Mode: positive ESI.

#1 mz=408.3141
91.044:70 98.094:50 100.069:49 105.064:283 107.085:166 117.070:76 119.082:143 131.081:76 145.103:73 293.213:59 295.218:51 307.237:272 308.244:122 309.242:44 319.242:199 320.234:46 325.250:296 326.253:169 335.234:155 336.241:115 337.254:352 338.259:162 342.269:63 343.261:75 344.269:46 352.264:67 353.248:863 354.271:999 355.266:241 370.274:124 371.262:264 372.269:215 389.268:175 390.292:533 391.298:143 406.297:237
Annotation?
Composition C24H42NO4+; not identified further. Some main peaks are unassigned, so the spectrum may be mixed. Retention 11.1 min.

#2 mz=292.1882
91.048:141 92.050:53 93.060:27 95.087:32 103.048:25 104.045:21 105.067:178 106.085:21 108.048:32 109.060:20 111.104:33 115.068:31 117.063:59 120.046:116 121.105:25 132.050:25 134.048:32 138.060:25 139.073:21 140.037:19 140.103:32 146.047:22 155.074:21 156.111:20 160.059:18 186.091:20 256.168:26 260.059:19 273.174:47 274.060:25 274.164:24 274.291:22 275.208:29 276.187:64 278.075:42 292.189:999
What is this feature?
Losses from the precursor: 2 H2O to 256.168. By mass alone: 106.085 C4H12NO2+, 95.087 C7H11+. Retention 11.1 min.

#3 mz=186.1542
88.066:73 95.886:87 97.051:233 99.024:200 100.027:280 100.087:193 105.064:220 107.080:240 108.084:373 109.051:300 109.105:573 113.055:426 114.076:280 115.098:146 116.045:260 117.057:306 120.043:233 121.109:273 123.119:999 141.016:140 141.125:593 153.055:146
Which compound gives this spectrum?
No confident match or formula. Retention 11.5 min.

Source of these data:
Organisms in the study include: Salinispora, Pseudomonas stutzeri, Pseudomonas plecoglossicida, Bacillus velezensis
Acquired on: micrOTOF-Q II
Preparation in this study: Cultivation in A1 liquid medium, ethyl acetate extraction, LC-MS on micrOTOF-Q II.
This injection: extract: ethyl acetate; medium: A1 liquid medium; material: culture extract
Dataset: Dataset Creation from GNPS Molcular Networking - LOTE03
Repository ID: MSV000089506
